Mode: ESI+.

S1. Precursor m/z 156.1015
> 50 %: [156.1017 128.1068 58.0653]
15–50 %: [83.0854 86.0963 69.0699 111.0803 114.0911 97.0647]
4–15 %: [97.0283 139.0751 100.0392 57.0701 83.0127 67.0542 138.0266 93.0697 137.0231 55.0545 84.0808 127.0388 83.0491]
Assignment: [M+H]+ of C8H13NO2; a weak lead is Bemegride, CCC1(C)CC(=O)NC(=O)C1 or something close to it. Confidence 0.55. RT = 6.5 min.
Ranked candidates for C8H13NO2 [M+H]+: Bemegride, CCC1(C)CC(=O)NC(=O)C1, p=34%; 3,3-diethylpyrrolidine-2,5-dione, CCC1(CC)CC(=O)NC1=O, p=5%; other, p=61%
Assigned peaks: 156.1017: precursor; 139.0751: C8H11O2+ (loss of NH3); 128.1068: C7H14NO+ (loss of CO); 114.0911: C6H12NO+ (loss of C2H2O); 111.0803: C7H11O+ (loss of CH3NO); 100.0392: C4H6NO2+ (loss of C4H8); 97.0647: C6H9O+ (loss of C2H5NO); 97.0283: C5H5O2+ (loss of C3H9N); 93.0697: C7H9+ (loss of CH5NO2); 86.0963: C5H12N+ (loss of C3H2O2); 84.0808: C5H10N+ (loss of C3H4O2); 83.0854: C6H11+ (loss of C2H3NO2); 83.0491: C5H7O+ (loss of C3H7NO); 83.0127: C4H3O2+ (loss of C4H11N); 69.0699: C5H9+ (loss of C3H5NO2); 67.0542: C5H7+ (loss of C3H7NO2); 58.0653: C3H8N+ (loss of C5H6O2); 57.0701: C4H9+ (loss of C4H5NO2); 55.0545: C4H7+ (loss of C4H7NO2)

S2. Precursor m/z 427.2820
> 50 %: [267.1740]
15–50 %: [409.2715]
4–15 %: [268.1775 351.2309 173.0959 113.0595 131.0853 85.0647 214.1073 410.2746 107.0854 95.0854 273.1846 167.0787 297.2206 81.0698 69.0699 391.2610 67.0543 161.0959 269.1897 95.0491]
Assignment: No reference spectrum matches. No confident formula. Losses from the precursor: H2O to 409.2715. Fragments with one fitting formula: 131.0853 C10H11+, 113.0595 C6H9O2+, 107.0854 C8H11+, 95.0854 C7H11+, 85.0647 C5H9O+. RT = 6.5 min

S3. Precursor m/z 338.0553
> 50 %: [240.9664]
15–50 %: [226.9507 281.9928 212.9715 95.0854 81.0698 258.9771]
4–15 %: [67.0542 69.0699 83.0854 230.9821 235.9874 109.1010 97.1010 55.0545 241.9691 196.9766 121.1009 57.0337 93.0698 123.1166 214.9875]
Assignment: Likely inorganic or metal-containing ion. Confidence 0.80. RT = 6.6 min

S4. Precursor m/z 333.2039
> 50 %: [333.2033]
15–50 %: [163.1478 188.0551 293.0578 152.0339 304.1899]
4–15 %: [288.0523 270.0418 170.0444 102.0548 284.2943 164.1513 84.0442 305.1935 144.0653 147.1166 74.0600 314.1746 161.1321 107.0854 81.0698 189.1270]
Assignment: Best ion formula, uncertain: C18H30NaO4+. A better scan would help confirm this. RT = 6.4 min

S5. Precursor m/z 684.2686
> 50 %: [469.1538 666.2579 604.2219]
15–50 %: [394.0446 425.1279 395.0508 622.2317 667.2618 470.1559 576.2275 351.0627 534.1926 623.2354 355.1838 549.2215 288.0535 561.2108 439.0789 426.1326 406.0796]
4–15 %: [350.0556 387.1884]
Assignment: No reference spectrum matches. No confident formula. Losses from the precursor: H2O to 666.2579. RT = 6.5 min

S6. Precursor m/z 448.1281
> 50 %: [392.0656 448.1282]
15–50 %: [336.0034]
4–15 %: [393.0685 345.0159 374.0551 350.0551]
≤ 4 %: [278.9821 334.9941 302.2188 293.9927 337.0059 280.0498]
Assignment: Likely metal adduct ion. Confidence 0.50. RT = 6.5 min

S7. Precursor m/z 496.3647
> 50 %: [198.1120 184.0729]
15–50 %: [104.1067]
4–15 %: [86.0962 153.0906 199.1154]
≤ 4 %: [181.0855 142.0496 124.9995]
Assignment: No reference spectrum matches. Tentative formulas, best first: C25H54NO6S+ (89% of fragment height). Fragments with one fitting formula: 104.1067 C5H14NO+, 86.0962 C5H12N+. Often a marker: 104.1067 (choline); isomers are possible. RT = 6.4 min

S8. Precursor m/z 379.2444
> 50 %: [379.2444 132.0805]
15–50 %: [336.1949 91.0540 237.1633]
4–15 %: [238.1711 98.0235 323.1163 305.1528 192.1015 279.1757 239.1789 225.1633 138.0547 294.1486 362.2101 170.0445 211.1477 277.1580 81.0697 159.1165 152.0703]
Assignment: Composition C20H36NaO5+; not identified further. A better scan would help confirm this. RT = 6.4 min

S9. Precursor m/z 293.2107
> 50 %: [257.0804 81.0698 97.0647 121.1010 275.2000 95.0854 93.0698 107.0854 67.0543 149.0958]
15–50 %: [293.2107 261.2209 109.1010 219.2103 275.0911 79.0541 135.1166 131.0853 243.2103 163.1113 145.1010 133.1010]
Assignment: Composition C18H29O3+; not identified further. Confidence 1.00. RT = 6.5 min.
Assigned peaks: 293.2107: precursor; 275.2000: C18H27O2+ (loss of H2O); 219.2103: C16H27+ (loss of C2H2O3); 163.1113: C11H15O+ (loss of C7H14O2); 149.0958: C10H13O+ (loss of C8H16O2); 145.1010: C11H13+ (loss of C7H16O3); 135.1166: C10H15+ (loss of C8H14O3); 133.1010: C10H13+ (loss of C8H16O3); 131.0853: C10H11+ (loss of C8H18O3); 121.1010: C9H13+ (loss of C9H16O3); 109.1010: C8H13+ (loss of C10H16O3); 107.0854: C8H11+ (loss of C10H18O3); 97.0647: C6H9O+ (loss of C12H20O2); 95.0854: C7H11+ (loss of C11H18O3); 93.0698: C7H9+; 81.0698: C6H9+; 79.0541: C6H7+; 67.0543: C5H7+

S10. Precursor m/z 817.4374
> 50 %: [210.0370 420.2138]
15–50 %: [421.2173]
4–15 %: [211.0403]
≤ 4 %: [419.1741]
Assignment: Best ion formula, uncertain: C48H62N2NaO8+. Another ion of the same compound would help confirm this. Confidence 0.76. RT = 6.5 min.
Assigned peaks: 420.2138: C24H31NNaO4+; 210.0370: C7H9NNaO5+

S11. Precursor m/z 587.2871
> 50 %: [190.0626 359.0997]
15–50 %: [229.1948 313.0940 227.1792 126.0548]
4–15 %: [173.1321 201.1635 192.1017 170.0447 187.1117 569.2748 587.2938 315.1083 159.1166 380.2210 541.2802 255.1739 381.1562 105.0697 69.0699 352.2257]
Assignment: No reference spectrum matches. Tentative formulas, best first: C31H44N2O7P+ (96% of fragment height). Fragments with one fitting formula: 173.1321 C13H17+, 170.0447 C7H8NO4+, 159.1166 C12H15+, 126.0548 C6H8NO2+, 105.0697 C8H9+, 69.0699 C5H9+. RT = 6.5 min

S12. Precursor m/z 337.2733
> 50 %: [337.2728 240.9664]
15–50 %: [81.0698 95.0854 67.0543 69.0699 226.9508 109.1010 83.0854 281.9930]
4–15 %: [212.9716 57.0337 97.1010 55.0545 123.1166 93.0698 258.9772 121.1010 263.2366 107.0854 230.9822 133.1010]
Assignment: Composition C21H37O3+; not identified further. Confidence 1.00. RT = 6.5 min.
Assigned peaks: 337.2728: precursor; 263.2366: C18H31O+ (loss of C3H6O2); 133.1010: C10H13+; 123.1166: C9H15+; 121.1010: C9H13+; 109.1010: C8H13+; 107.0854: C8H11+; 97.1010: C7H13+; 95.0854: C7H11+; 93.0698: C7H9+; 83.0854: C6H11+; 81.0698: C6H9+; 69.0699: C5H9+; 67.0543: C5H7+; 57.0337: C3H5O+; 55.0545: C4H7+

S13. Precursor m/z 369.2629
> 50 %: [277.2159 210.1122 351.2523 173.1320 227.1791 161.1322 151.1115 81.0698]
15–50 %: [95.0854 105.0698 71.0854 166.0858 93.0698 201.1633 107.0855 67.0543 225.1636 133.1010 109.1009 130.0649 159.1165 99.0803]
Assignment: Ion C21H37O5+, likely [M+H]+ of C21H36O5; structure open. Confidence 0.81. RT = 6.3 min.
Assigned peaks: 351.2523: C21H35O4+ (loss of H2O); 277.2159: C18H29O2+ (loss of C3H8O3); 201.1633: C15H21+ (loss of C6H16O5); 173.1320: C13H17+ (loss of C8H20O5); 161.1322: C12H17+; 159.1165: C12H15+; 151.1115: C10H15O+; 133.1010: C10H13+; 109.1009: C8H13+; 107.0855: C8H11+; 105.0698: C8H9+; 99.0803: C6H11O+; 95.0854: C7H11+; 93.0698: C7H9+; 81.0698: C6H9+; 71.0854: C5H11+; 67.0543: C5H7+

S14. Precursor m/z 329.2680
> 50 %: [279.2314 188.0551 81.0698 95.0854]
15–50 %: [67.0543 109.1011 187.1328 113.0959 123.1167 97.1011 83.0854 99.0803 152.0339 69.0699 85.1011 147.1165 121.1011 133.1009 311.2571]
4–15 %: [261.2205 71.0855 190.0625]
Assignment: Ion C19H37O4+, likely [M+H]+ of C19H36O4; structure open. Confidence 0.78. RT = 6.5 min.
Assigned peaks: 311.2571: C19H35O3+ (loss of H2O); 279.2314: C18H31O2+ (loss of CH6O2); 261.2205: C18H29O+ (loss of CH8O3); 187.1328: C10H19O3+ (loss of C9H18O); 147.1165: C11H15+ (loss of C8H22O4); 133.1009: C10H13+ (loss of C9H24O4); 123.1167: C9H15+; 121.1011: C9H13+; 113.0959: C7H13O+; 109.1011: C8H13+; 99.0803: C6H11O+; 97.1011: C7H13+; 95.0854: C7H11+; 85.1011: C6H13+; 83.0854: C6H11+; 81.0698: C6H9+; 71.0855: C5H11+; 69.0699: C5H9+; 67.0543: C5H7+

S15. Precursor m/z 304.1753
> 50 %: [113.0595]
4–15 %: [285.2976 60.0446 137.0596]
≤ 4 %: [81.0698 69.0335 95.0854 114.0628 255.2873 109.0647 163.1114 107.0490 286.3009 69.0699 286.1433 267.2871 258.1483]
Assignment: Best ion formula, uncertain: C14H26NO6+. Likely class: Carboxylic acids and derivatives. Confidence 0.62. RT = 6.3 min.
Ranked candidates for C14H22O6 [M+NH4]+: C=C(C)C(=O)OCCOCCOCCOC(=O)C(=C)C, p=30%; other, p=70%
Assigned peaks: 137.0596: C8H9O2+ (loss of C6H17NO4); 113.0595: C6H9O2+ (loss of C8H17NO4); 60.0446: C2H6NO+

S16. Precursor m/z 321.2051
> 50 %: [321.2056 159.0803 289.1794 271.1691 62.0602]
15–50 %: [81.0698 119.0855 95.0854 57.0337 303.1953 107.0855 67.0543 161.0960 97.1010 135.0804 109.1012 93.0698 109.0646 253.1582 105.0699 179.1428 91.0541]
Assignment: Tentatively the lipid FA 18:5;O2 methyl ester (C19H28O4, [M+H]+). Confidence 0.53. RT = 6.5 min.
Assigned peaks: 321.2056: precursor; 303.1953: C19H27O3+ (loss of H2O); 289.1794: C18H25O3+ (loss of CH4O); 271.1691: C18H23O2+ (loss of CH6O2); 253.1582: C18H21O+ (loss of CH8O3); 179.1428: C12H19O+ (loss of C7H10O3); 161.0960: C11H13O+ (loss of C8H16O3); 159.0803: C11H11O+ (loss of C8H18O3); 135.0804: C9H11O+ (loss of C10H18O3); 119.0855: C9H11+; 109.1012: C8H13+; 109.0646: C7H9O+; 107.0855: C8H11+; 105.0699: C8H9+; 97.1010: C7H13+; 95.0854: C7H11+; 93.0698: C7H9+; 91.0541: C7H7+; 81.0698: C6H9+; 67.0543: C5H7+; 57.0337: C3H5O+

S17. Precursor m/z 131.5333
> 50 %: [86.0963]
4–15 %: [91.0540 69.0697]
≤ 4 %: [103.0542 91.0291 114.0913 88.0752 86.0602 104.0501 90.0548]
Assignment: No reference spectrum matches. No confident formula. RT = 6.5 min

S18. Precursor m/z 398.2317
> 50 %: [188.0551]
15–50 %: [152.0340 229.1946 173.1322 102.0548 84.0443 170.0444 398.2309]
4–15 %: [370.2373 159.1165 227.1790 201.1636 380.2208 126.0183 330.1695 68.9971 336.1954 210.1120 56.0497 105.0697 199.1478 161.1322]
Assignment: Ion C24H32NO4+, likely [M+H]+ of C24H31NO4; structure open. Likely class: Pyrrolines. Confidence 0.94. RT = 6.6 min.
Ranked candidates for C24H31NO4 [M+H]+: Altercrasin E, CC=CC1C=C2C=CC3CC(C)CCC3C2(C)C(=O)C12C(=O)NC(C(C)O)C2=O, p=15%; CC=CC=CC1C=CC2CC(C)C=CC2C1(C)C(O)=C1C(=O)NC(C(C)O)C1=O (in silico), p=10%; other, p=75%
Assigned peaks: 398.2309: precursor; 380.2208: C24H30NO3+ (loss of H2O); 370.2373: C23H32NO3+ (loss of CO); 336.1954: C22H26NO2+ (loss of C2H6O2); 330.1695: C19H24NO4+ (loss of C5H8); 229.1946: C17H25+ (loss of C7H7NO4); 227.1790: C17H23+ (loss of C7H9NO4); 210.1120: C11H16NO3+ (loss of C13H16O); 201.1636: C15H21+ (loss of C9H11NO4); 199.1478: C15H19+ (loss of C9H13NO4); 173.1322: C13H17+; 170.0444: C7H8NO4+; 161.1322: C12H17+; 159.1165: C12H15+; 152.0340: C7H6NO3+; 126.0183: C5H4NO3+; 105.0697: C8H9+; 102.0548: C4H8NO2+; 84.0443: C4H6NO+; 68.9971: C3HO2+; 56.0497: C3H6N+

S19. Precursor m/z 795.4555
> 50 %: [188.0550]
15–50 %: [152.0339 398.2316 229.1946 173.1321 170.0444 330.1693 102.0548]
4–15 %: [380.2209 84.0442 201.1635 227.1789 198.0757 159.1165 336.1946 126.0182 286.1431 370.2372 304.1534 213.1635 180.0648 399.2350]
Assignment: Best ion formula, uncertain: C48H63N2O8+. Confidence 0.77. RT = 6.4 min.
Ranked candidates for C24H31NO4 [2M+H]+: Altercrasin E, CC=CC1C=C2C=CC3CC(C)CCC3C2(C)C(=O)C12C(=O)NC(C(C)O)C2=O, p=12%; CC=CC=CC1C=CC2CC(C)C=CC2C1(C)C(O)=C1C(=O)NC(C(C)O)C1=O (in silico), p=7%; other, p=81%
Assigned peaks: 398.2316: C24H32NO4+; 380.2209: C24H30NO3+; 370.2372: C23H32NO3+; 336.1946: C22H26NO2+; 330.1693: C19H24NO4+; 304.1534: C17H22NO4+; 286.1431: C17H20NO3+; 229.1946: C17H25+; 227.1789: C17H23+; 213.1635: C16H21+; 201.1635: C15H21+; 198.0757: C9H12NO4+; 188.0550: C7H10NO5+; 180.0648: C9H10NO3+; 173.1321: C13H17+; 170.0444: C7H8NO4+; 159.1165: C12H15+; 152.0339: C7H6NO3+; 126.0182: C5H4NO3+; 102.0548: C4H8NO2+; 84.0442: C4H6NO+

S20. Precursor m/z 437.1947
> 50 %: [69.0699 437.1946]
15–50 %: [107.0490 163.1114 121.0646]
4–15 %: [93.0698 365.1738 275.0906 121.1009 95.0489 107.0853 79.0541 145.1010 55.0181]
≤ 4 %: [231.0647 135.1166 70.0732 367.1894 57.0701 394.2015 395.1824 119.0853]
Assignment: Best ion formula, uncertain: C26H29O6+. Confidence 0.56. RT = 6.4 min.
Assigned peaks: 437.1946: precursor; 365.1738: C23H25O4+ (loss of C3H4O2); 275.0906: C15H15O5+ (loss of C11H14O); 163.1114: C11H15O+; 145.1010: C11H13+; 121.1009: C9H13+; 121.0646: C8H9O+; 107.0853: C8H11+; 107.0490: C7H7O+; 95.0489: C6H7O+; 93.0698: C7H9+; 79.0541: C6H7+; 69.0699: C5H9+; 55.0181: C3H3O+

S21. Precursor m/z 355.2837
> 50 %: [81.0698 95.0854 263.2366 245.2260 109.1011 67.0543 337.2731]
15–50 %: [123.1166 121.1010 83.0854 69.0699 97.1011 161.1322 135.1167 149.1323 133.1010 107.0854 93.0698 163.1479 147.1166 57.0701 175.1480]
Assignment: Ion C21H39O4+, likely [M+H]+ of C21H38O4; structure open. Confidence 0.97. RT = 6.5 min.
Assigned peaks: 337.2731: C21H37O3+ (loss of H2O); 263.2366: C18H31O+ (loss of C3H8O3); 245.2260: C18H29+ (loss of C3H10O4); 175.1480: C13H19+ (loss of C8H20O4); 163.1479: C12H19+ (loss of C9H20O4); 161.1322: C12H17+ (loss of C9H22O4); 149.1323: C11H17+; 147.1166: C11H15+; 135.1167: C10H15+; 133.1010: C10H13+; 123.1166: C9H15+; 121.1010: C9H13+; 109.1011: C8H13+; 107.0854: C8H11+; 97.1011: C7H13+; 95.0854: C7H11+; 93.0698: C7H9+; 83.0854: C6H11+; 81.0698: C6H9+; 69.0699: C5H9+; 67.0543: C5H7+; 57.0701: C4H9+

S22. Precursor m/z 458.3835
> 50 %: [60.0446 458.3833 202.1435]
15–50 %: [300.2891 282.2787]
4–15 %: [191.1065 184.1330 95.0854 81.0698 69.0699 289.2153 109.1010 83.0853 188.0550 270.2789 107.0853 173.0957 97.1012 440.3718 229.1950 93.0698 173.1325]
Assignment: Tentatively the lipid Cer 26:0;O5 (C26H53NO6, [M+H-H2O]+). Confidence 0.56. RT = 6.6 min.
Assigned peaks: 458.3833: precursor; 440.3718: C26H50NO4+ (loss of H2O); 300.2891: C18H38NO2+ (loss of C8H14O3); 282.2787: C18H36NO+ (loss of C8H16O4); 270.2789: C17H36NO+ (loss of C9H16O4); 229.1950: C17H25+; 202.1435: C10H20NO3+; 191.1065: C12H15O2+; 184.1330: C10H18NO2+; 173.1325: C13H17+; 173.0957: C12H13O+; 109.1010: C8H13+; 107.0853: C8H11+; 97.1012: C7H13+; 95.0854: C7H11+; 93.0698: C7H9+; 83.0853: C6H11+; 81.0698: C6H9+; 69.0699: C5H9+; 60.0446: C2H6NO+

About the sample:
Organism or sample type: Alternaria
Instrument: Q Exactive
Time: 3 weeks
Material: fungal culture extract
Extract: ethyl acetate
Method: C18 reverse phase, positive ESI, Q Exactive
Project: Chemical and Genetic Fungal Diversity
